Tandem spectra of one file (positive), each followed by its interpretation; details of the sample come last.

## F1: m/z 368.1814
70.0654;0.220 (C4H8N+)|72.0810;0.242 (C4H10N+)|84.0809;0.122 (C5H10N+)|86.0965;0.202 (C5H12N+)|110.0714;0.282 (C5H8N3+)|120.0809;0.216 (C8H10N+)|129.1025;0.097|136.0759;0.131 (C8H10NO+)|159.1127;1.000 (C7H15N2O2+)|165.0545;0.102 (C9H9O3+)|166.0862;0.182 (C9H12NO2+)|182.0815;0.144 (C9H12NO3+)|187.1080;0.182 (C8H15N2O3+)|251.1503;0.110
[M+H]+ of C17H25N3O6; a weak lead is Ser-Val-Tyr, CC(C)C(NC(=O)C(N)CO)C(=O)NC(Cc1ccc(O)cc1)C(=O)O or something close to it. Estimated probability 0.52. Eluted at 70 s.
Ranked candidates for C17H25N3O6 [M+H]+: 0.28 Ser-Val-Tyr, CC(C)C(NC(=O)C(N)CO)C(=O)NC(Cc1ccc(O)cc1)C(=O)O | 0.05 Val-Ser-Tyr, CC(C)C(N)C(=O)NC(CO)C(=O)NC(Cc1ccc(O)cc1)C(=O)O | 0.67 not listed

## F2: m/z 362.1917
70.0654;0.193 (C4H8N+)|72.0810;0.244 (C4H10N+)|74.0603;0.392 (C3H8NO+)|84.0444;0.194 (C4H6NO+)|86.0965;0.613 (C5H12N+)|102.0549;0.182 (C4H8NO2+)|129.1023;0.199|132.1021;0.194 (C6H14NO2+)|140.0708;0.478 (C7H10NO2+)|168.0655;0.215 (C8H10NO3+)|203.1029;1.000 (C8H15N2O4+)|217.1368;0.163|231.0974;0.641 (C9H15N2O5+)|243.1339;0.180 (C11H19N2O4+)
[M+H]+ of C15H27N3O7; a weak lead is Thr-Glu-Ile, CCC(C)C(NC(=O)C(CCC(=O)O)NC(=O)C(N)C(C)O)C(=O)O or something close to it. Likely class: Polypeptides. Estimated probability 0.51. Eluted at 70 s.
Ranked candidates for C15H27N3O7 [M+H]+: 0.25 Thr-Glu-Leu, CC(C)CC(NC(=O)C(CCC(=O)O)NC(=O)C(N)C(C)O)C(=O)O | 0.09 Thr-Glu-Ile, CCC(C)C(NC(=O)C(CCC(=O)O)NC(=O)C(N)C(C)O)C(=O)O | 0.66 not listed

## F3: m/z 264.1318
86.0965;1.000 (C5H12N+)|87.0998;0.101|104.0528;0.049|133.0320;0.048|150.0584;0.171|264.1317;0.167 (C11H19N3NaO3+ (precursor))
Likely formula C11H19N3O3 ([M+Na]+, ion C11H19N3NaO3+). Likely class: Carboxylic acids and derivatives. This ion alone may not settle the call. Estimated probability 0.90. Eluted at 70 s.

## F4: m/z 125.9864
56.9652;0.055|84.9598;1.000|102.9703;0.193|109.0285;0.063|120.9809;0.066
Reads as calcium adduct ion (CaC3H4NO2+). Estimated probability 0.65. Eluted at 71 s.

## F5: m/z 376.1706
70.0654;0.370 (C4H8N+)|72.0810;0.567 (C4H10N+)|84.0444;0.447 (C4H6NO+)|84.0809;0.249 (C5H10N+)|86.0965;1.000 (C5H12N+)|102.0550;0.579 (C4H8NO2+)|129.1024;0.373|130.0501;0.257 (C5H8NO3+)|132.1021;0.386 (C6H14NO2+)|155.0815;0.242 (C7H11N2O2+)|182.0448;0.352 (C8H8NO4+)|199.0716;0.191 (C8H11N2O4+)|217.0818;0.776 (C8H13N2O5+)|245.0767;0.499 (C9H13N2O6+)
Ion formula probably C15H26N3O8+. Estimated probability 0.54. Eluted at 71 s.

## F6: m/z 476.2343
70.0290;0.248 (C3H4NO+)|70.0654;0.990 (C4H8N+)|72.0810;0.396 (C4H10N+)|74.0603;0.347 (C3H8NO+)|84.0445;0.370 (C4H6NO+)|84.0808;0.530 (C5H10N+)|86.0964;0.633 (C5H12N+)|88.0393;0.207 (C3H6NO2+)|120.0809;0.202 (C8H10N+)|129.0661;0.285 (C5H9N2O2+)|129.1024;0.463|133.0609;1.000 (C4H9N2O3+)|233.1497;0.331 (C10H21N2O4+)|244.0927;0.545 (C9H14N3O5+)
Likely formula C19H33N5O9 ([M+H]+, ion C19H34N5O9+). Estimated probability 0.87. Eluted at 72 s.

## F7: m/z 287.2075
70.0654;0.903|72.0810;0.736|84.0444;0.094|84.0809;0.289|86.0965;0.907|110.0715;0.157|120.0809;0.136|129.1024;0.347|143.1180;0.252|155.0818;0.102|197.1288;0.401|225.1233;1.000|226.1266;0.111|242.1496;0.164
Precursor loses C2H7N to 242.1496. By mass alone: 155.0818 C7H11N2O2+, 143.1180 C7H15N2O+, 110.0715 C5H8N3+, 86.0965 C5H12N+, 84.0809 C5H10N+, 84.0444 C4H6NO+, 72.0810 C4H10N+, 70.0654 C4H8N+. Tentative formulas, best first: C13H27N4O3+ (81% of fragment height). Eluted at 73 s.

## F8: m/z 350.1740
70.0654;1.000 (C4H8N+)|72.0810;0.901 (C4H10N+)|84.0809;0.304 (C5H10N+)|86.0965;0.672 (C5H12N+)|120.0810;0.924 (C8H10N+)|129.0661;0.344 (C5H9N2O2+)|129.1024;0.337|136.0761;0.322 (C8H10NO+)|143.1182;0.725 (C7H15N2O+)|166.0864;0.888 (C9H12NO2+)|173.1286;0.279 (C8H17N2O2+)|177.1024;0.362 (C10H13N2O+)|186.0876;0.270 (C7H12N3O3+)|223.1077;0.502 (C11H15N2O3+)
Likely formula C14H27N3O5S ([M+H]+, ion C14H28N3O5S+). Estimated probability 0.77. Eluted at 73 s.
Ranked candidates for C14H27N3O5S [M+H]+: 0.17 Val-Thr-Met, CSCCC(NC(=O)C(NC(=O)C(N)C(C)C)C(C)O)C(=O)O | 0.83 not listed

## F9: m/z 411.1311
70.0654;0.376 (C4H8N+)|72.0810;0.444 (C4H10N+)|84.0809;0.324 (C5H10N+)|86.0965;0.544 (C5H12N+)|110.0713;0.151 (C5H8N3+)|120.0809;0.275 (C8H10N+)|129.1024;0.379|136.0759;0.379 (C8H10NO+)|235.1073;0.164 (C12H15N2O3+)|262.0801;0.177 (C10H13N3NaO4+)|263.0635;0.171 (C10H12N2NaO5+)|280.0902;1.000 (C10H15N3NaO5+)|281.0941;0.150|411.1309;0.533 (C15H24N4NaO6S+ (precursor))
Ion formula probably C15H24N4NaO6S+. Estimated probability 0.64. Eluted at 73 s.
Ranked candidates for C15H24N4O6S [M+Na]+: 0.16 CSCCC(NC(=O)C(CCC(N)=O)NC(=O)C1CCC(=O)N1)C(=O)O (in silico) | 0.84 not listed

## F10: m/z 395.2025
72.0810;0.066 (C4H10N+)|86.0965;0.405 (C5H12N+)|120.0657;0.047 (C4H10NO3+)|120.0809;0.113 (C8H10N+)|128.1072;1.000 (C7H14NO+)|129.1025;0.050|129.1104;0.082|229.1548;0.057 (C11H21N2O3+)|230.1387;0.044 (C11H20NO4+)|233.1495;0.118 (C10H21N2O4+)|257.1496;0.064 (C12H21N2O4+)|275.1599;0.345 (C12H23N2O5+)|276.1637;0.051|311.1601;0.077 (C15H23N2O5+ (loss of CH8O4))
Ion formula probably C16H31N2O9+. Estimated probability 0.64. Eluted at 74 s.

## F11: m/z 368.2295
72.0810;0.517 (C4H10N+)|86.0965;0.137 (C5H12N+)|110.0714;1.000 (C5H8N3+)|120.0809;0.162 (C8H10N+)|136.0760;0.133 (C8H10NO+)|159.1127;0.412 (C7H15N2O2+)|166.0612;0.500 (C7H8N3O2+)|182.0814;0.238 (C9H12NO3+)|209.1399;0.151 (C10H17N4O+)|220.1079;0.344 (C11H14N3O2+)|237.1345;0.731 (C11H17N4O2+)|251.1501;0.149 (C12H19N4O2+)|269.1606;0.397 (C12H21N4O3+ (loss of C5H9NO))|368.2320;0.136 (C17H30N5O4+ (precursor))
Likely formula C17H29N5O4 ([M+H]+, ion C17H30N5O4+). Likely class: Polypeptides. Estimated probability 0.97. Eluted at 74 s.
Ranked candidates for C17H29N5O4 [M+H]+: 0.14 CCC(C)C(NC(=O)C(Cc1cnc[nH]1)NC(=O)C(N)C(C)C)C(=O)O | 0.07 CC(C)CC(NC(=O)C(Cc1cnc[nH]1)NC(=O)C(N)C(C)C)C(=O)O | 0.79 not listed

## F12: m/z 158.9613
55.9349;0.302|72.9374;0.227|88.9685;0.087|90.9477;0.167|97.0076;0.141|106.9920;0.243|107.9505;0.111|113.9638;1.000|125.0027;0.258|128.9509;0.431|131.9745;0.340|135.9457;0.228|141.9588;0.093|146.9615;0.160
Reads as inorganic or metal-containing ion. Estimated probability 0.80. Eluted at 75 s.

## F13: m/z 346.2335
70.0654;0.100 (C4H8N+)|72.0810;0.091 (C4H10N+)|86.0965;1.000 (C5H12N+)|87.0998;0.055|169.1336;0.050 (C9H17N2O+)|199.1808;0.464 (C11H23N2O+)|200.1843;0.052|227.1752;0.131 (C12H23N2O2+)
[M+H]+ of C16H31N3O5; a weak lead is Leu-Leu-Thr, CC(C)CC(N)C(=O)NC(CC(C)C)C(=O)NC(C(=O)O)C(C)O or something close to it. Likely class: Polypeptides. Estimated probability 0.51. Eluted at 76 s.

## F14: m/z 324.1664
60.0448;0.187 (C2H6NO+)|70.0654;0.677 (C4H8N+)|83.0605;0.191 (C4H7N2+)|86.0964;0.245 (C5H12N+)|110.0714;0.950 (C5H8N3+)|120.0809;1.000 (C8H10N+)|131.0817;0.506 (C5H11N2O2+)|159.0763;0.425 (C6H11N2O3+)|166.0611;0.366 (C7H8N3O2+)|166.0862;0.816 (C9H12NO2+)|227.1137;0.606 (C9H15N4O3+ (loss of C5H7NO))|235.1187;0.730 (C11H15N4O2+ (loss of C3H7NO2))|237.0979;0.194 (C10H13N4O3+ (loss of C4H9NO))|253.1181;0.217 (C12H17N2O4+ (loss of C2H5N3))
[M+H]+ of C14H21N5O4; probably CC(NC(=O)C(Cc1cnc[nH]1)NC(=O)C1CCCN1)C(=O)O or a near isomer. This scan alone may not settle the call. Estimated probability 0.71. Eluted at 76 s.
Ranked candidates for C14H21N5O4 [M+H]+: 0.71 CC(NC(=O)C(Cc1cnc[nH]1)NC(=O)C1CCCN1)C(=O)O | 0.29 not listed

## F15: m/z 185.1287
55.9349;0.043|70.0654;0.052 (C4H8N+)|72.0810;0.186 (C4H10N+)|84.9597;0.073|85.0285;0.098 (C4H5O2+)|86.0965;1.000 (C5H12N+ (loss of C4H5NO2))|87.0998;0.052|110.0714;0.173|114.0552;0.057 (C5H8NO2+ (loss of C4H9N))|114.9564;0.046|117.9799;0.087|157.1335;0.140 (C8H17N2O+ (loss of CO))|163.9401;0.067
Likely formula C9H16N2O2 ([M+H]+, ion C9H17N2O2+). Likely class: Carboxylic acids and derivatives. Estimated probability 0.82. Eluted at 77 s.

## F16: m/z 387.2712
70.0654;0.331 (C4H8N+)|72.0810;0.351 (C4H10N+)|84.0445;0.299 (C4H6NO+)|86.0965;0.430 (C5H12N+)|129.0660;0.288 (C5H9N2O2+)|150.0584;0.219|175.1191;0.233 (C6H15N4O2+)|239.1500;0.135 (C11H19N4O2+)|240.0978;0.130|253.1658;0.130 (C12H21N4O2+)|267.1315;0.376|274.1872;0.546 (C11H24N5O3+)|288.2029;0.490 (C12H26N5O3+ (loss of C5H9NO))|387.2713;1.000 (C17H35N6O4+ (precursor))
[M+H]+ of C17H34N6O4; a weak lead is Ile-Arg-Val, CCC(C)C(N)C(=O)NC(CCCN=C(N)N)C(=O)NC(C(=O)O)C(C)C or something close to it. Likely class: Polypeptides. Estimated probability 0.50. Eluted at 78 s.

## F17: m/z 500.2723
70.0654;0.309 (C4H8N+)|72.0811;0.101 (C4H10N+)|84.0444;0.072 (C4H6NO+)|84.0809;0.407 (C5H10N+)|86.0964;0.191 (C5H12N+)|110.0715;0.050 (C5H8N3+)|127.0869;0.045 (C6H11N2O+)|129.1024;1.000|155.0819;0.054 (C7H11N2O2+)|222.1236;0.055 (C11H16N3O2+)|240.1341;0.055 (C11H18N3O3+)|260.1966;0.057 (C12H26N3O3+)
Ion formula probably C22H38N5O8+. Estimated probability 0.79. Eluted at 79 s.

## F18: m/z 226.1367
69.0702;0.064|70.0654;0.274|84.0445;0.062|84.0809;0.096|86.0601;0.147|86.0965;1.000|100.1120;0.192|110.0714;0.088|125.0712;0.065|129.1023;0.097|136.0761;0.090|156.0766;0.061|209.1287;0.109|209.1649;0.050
By mass alone: 110.0714 C5H8N3+, 100.1120 C6H14N+, 86.0965 C5H12N+, 84.0809 C5H10N+, 70.0654 C4H8N+, 69.0702 C5H9+. Eluted at 82 s.

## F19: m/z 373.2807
84.0808;0.549 (C5H10N+)|86.0964;0.154 (C5H12N+)|101.1074;0.050 (C5H13N2+)|129.1024;1.000|130.1057;0.060|197.1652;0.106 (C11H21N2O+)|242.1861;0.073 (C12H24N3O2+)|373.2807;0.145 (C18H37N4O4+ (precursor))
[M+H]+ of C18H36N4O4; a weak lead is Leu-Lys-Leu, CC(C)CC(N)C(=O)NC(CCCCN)C(=O)NC(CC(C)C)C(=O)O or something close to it. Likely class: Polypeptides. Estimated probability 0.52. Eluted at 82 s.

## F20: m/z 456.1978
70.0654;0.658 (C4H8N+)|72.0810;0.142 (C4H10N+)|84.0445;0.170 (C4H6NO+)|84.0809;0.241 (C5H10N+)|86.0965;0.367 (C5H12N+)|110.0715;0.189 (C5H8N3+)|120.0810;0.587 (C8H10N+)|129.1024;0.252|130.0501;0.582 (C5H8NO3+)|147.0766;1.000 (C5H11N2O3+)|156.0767;0.189 (C6H10N3O2+)|162.0913;0.661 (C10H12NO+)|294.1450;0.259 (C14H20N3O4+)|336.1550;0.324 (C16H22N3O5+)
Likely formula C20H29N3O9 ([M+H]+, ion C20H30N3O9+). Likely class: Carboxylic acids and derivatives. Estimated probability 0.90. Eluted at 82 s.
Ranked candidates for C20H29N3O9 [M+H]+: 0.15 NC(=O)CCC(NC(=O)C(Cc1ccccc1)NC1OC(CO)C(O)C(O)C1O)C(=O)O (in silico) | 0.85 not listed

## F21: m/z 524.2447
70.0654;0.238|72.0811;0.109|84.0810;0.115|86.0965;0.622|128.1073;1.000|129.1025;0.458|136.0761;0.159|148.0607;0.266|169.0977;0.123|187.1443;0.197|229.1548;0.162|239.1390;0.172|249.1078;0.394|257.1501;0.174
By mass alone: 169.0977 C8H13N2O2+, 148.0607 C5H10NO4+, 136.0761 C8H10NO+, 128.1073 C7H14NO+, 86.0965 C5H12N+, 84.0810 C5H10N+, 72.0811 C4H10N+, 70.0654 C4H8N+. Tentative formulas, best first: C21H38N3O12+ (100% of fragment height). Eluted at 84 s.

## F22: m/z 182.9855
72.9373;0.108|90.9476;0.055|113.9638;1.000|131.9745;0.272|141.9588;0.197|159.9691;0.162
Reads as inorganic or metal-containing ion. Estimated probability 0.80. Eluted at 86 s.

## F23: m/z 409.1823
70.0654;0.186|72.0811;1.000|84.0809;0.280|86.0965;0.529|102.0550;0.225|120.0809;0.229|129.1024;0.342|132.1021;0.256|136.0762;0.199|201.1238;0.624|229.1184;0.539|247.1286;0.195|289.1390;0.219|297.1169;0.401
Precursor loses C6H10O5 to 247.1286, C6H12O6 to 229.1184. By mass alone: 136.0762 C8H10NO+, 132.1021 C6H14NO2+, 120.0809 C8H10N+, 102.0550 C4H8NO2+, 86.0965 C5H12N+, 84.0809 C5H10N+, 72.0811 C4H10N+, 70.0654 C4H8N+. Tentative formulas, best first: C16H29N2O10+ (94% of fragment height). Eluted at 87 s.

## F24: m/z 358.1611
70.0654;0.340 (C4H8N+)|72.0810;0.510 (C4H10N+)|84.0445;0.305 (C4H6NO+)|84.0809;0.327 (C5H10N+)|86.0965;1.000 (C5H12N+)|88.0393;0.117 (C3H6NO2+)|118.0863;0.138 (C5H12NO2+)|129.0660;0.134 (C5H9N2O2+)|129.1025;0.818|134.0450;0.428 (C4H8NO4+)|143.1183;0.156 (C7H15N2O+)|171.1129;0.124 (C8H15N2O2+)|189.1238;0.140 (C8H17N2O3+)|197.1289;0.352 (C10H17N2O2+)
Likely formula C15H23N3O7 ([M+H]+, ion C15H24N3O7+). Estimated probability 0.80. Eluted at 91 s.

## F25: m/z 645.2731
70.0656;0.131 (C4H8N+)|84.0809;1.000 (C5H10N+)|85.0843;0.047|86.0967;0.131 (C5H12N+)|101.1075;0.097 (C5H13N2+)|122.0273;0.063 (C3H8NO2S+)|129.1024;0.915|136.0759;0.052 (C8H10NO+)|183.1492;0.081 (C10H19N2O+)|190.0870;0.058 (C11H12NO2+)|197.1651;0.064 (C11H21N2O+)|224.1767;0.045 (C12H22N3O+)|283.0751;0.120|404.0948;0.052 (C15H22N3O6S2+)
Ion formula probably C27H45N6O8S2+. Estimated probability 0.62. Eluted at 92 s.
Ranked candidates for C27H44N6O8S2 [M+H]+: 0.07 CCC(C)C(NC(=O)C(N)CCCCN)C(=O)NC(Cc1ccc(O)cc1)C(=O)NC(CSSCC(N)C(=O)O)C(=O)O (in silico) | 0.04 CC(C)CC(NC(=O)C(N)CCCCN)C(=O)NC(Cc1ccc(O)cc1)C(=O)NC(CSSCC(N)C(=O)O)C(=O)O (in silico) | 0.89 not listed

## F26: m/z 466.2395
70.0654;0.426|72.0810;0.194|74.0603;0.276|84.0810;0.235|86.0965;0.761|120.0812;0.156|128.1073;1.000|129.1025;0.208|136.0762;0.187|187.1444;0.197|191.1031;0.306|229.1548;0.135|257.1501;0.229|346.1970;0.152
By mass alone: 136.0762 C8H10NO+, 128.1073 C7H14NO+, 120.0812 C8H10N+, 86.0965 C5H12N+, 84.0810 C5H10N+, 74.0603 C3H8NO+, 72.0810 C4H10N+, 70.0654 C4H8N+. Tentative formulas, best first: C19H36N3O10+ (100% of fragment height). Eluted at 93 s.

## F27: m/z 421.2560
70.0654;0.615 (C4H8N+)|72.0812;0.220 (C4H10N+)|84.0445;0.409 (C4H6NO+)|84.0809;0.499 (C5H10N+)|86.0965;0.433 (C5H12N+)|102.0551;0.249 (C4H8NO2+)|110.0716;0.117 (C5H8N3+)|120.0812;0.167 (C8H10N+)|129.1025;1.000|130.0504;0.209 (C5H8NO3+)|136.0761;0.373 (C8H10NO+)|148.0607;0.426 (C5H10NO4+)|247.1081;0.167 (C13H15N2O3+)|421.2562;0.301 (C20H33N6O4+ (precursor))
[M+H]+ of C20H32N6O4; a weak lead is Arg-Val-Phe, CC(C)C(NC(=O)C(N)CCCN=C(N)N)C(=O)NC(Cc1ccccc1)C(=O)O or something close to it. This scan alone may not settle the call. Estimated probability 0.51. Eluted at 94 s.
Ranked candidates for C20H32N6O4 [M+H]+: 0.30 Arg-Val-Phe, CC(C)C(NC(=O)C(N)CCCN=C(N)N)C(=O)NC(Cc1ccccc1)C(=O)O | 0.70 not listed

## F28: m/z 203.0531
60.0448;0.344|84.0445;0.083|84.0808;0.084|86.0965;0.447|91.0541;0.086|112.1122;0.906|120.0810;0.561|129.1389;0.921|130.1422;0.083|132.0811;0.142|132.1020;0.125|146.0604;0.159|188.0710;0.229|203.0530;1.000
By mass alone: 91.0541 C7H7+, 84.0445 C4H6NO+, 60.0448 C2H6NO+. Eluted at 94 s.

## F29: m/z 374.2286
70.0654;0.095 (C4H8N+)|72.0810;0.093 (C4H10N+)|84.0809;0.267 (C5H10N+)|86.0965;1.000 (C5H12N+)|87.0998;0.077|129.1024;0.500|134.0448;0.053 (C4H8NO4+)|148.0605;0.068 (C5H10NO4+)|197.1654;0.040 (C11H21N2O+)|199.1808;0.451 (C11H23N2O+)|227.1754;0.097 (C12H23N2O2+)|261.1445;0.041 (C11H21N2O5+)
[M+H]+ of C17H31N3O6; a weak lead is Ile-Ile-Glu, CCC(C)C(N)C(=O)NC(C(=O)NC(CCC(=O)O)C(=O)O)C(C)CC or something close to it. Estimated probability 0.51. Eluted at 96 s.
Ranked candidates for C17H31N3O6 [M+H]+: 0.16 Ile-Ile-Glu, CCC(C)C(N)C(=O)NC(C(=O)NC(CCC(=O)O)C(=O)O)C(C)CC | 0.10 Leu-Leu-Glu, CC(C)CC(N)C(=O)NC(CC(C)C)C(=O)NC(CCC(=O)O)C(=O)O | 0.07 Ile-Leu-Glu, CCC(C)C(N)C(=O)NC(CC(C)C)C(=O)NC(CCC(=O)O)C(=O)O | 0.05 Leu-Ile-Glu, CCC(C)C(NC(=O)C(N)CC(C)C)C(=O)NC(CCC(=O)O)C(=O)O | 0.62 not listed

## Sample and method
Organism: Bacteroides dorei
Acquired on: Q Exactive
Preparation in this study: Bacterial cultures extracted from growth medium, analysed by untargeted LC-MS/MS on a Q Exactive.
Sample metadata: strain: G000156075 | Phocaeicola dorei DSM 17855; treatment: no bile acids (control); time: 0 h; material: bacterial culture
Study: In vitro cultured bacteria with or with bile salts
Tags: Bile acids, Mono-culture
MassIVE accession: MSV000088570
